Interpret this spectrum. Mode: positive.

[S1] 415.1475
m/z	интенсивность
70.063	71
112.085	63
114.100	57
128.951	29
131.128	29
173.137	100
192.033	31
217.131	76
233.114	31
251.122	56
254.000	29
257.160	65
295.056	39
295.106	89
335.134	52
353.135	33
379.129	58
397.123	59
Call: Losses from the precursor: 2 H2O to 379.129. Low-mass fragments fit 131.128 C5H15N4+, 114.100 C5H12N3+, 70.063 C4H8N+. RT = 442 s

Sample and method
Study design: Metabolites in vinegar were profiled by UPLC-QTOF-MS.
Preparation in this study: UPLC-QTOF-MS of vinegar, positive mode.
Run type: pooled QC
Method: positive mode UPLC-QTOF
Title: Analysis of metabolites in vinegar using UPLC-Qtof-MS
Keywords: vinegar
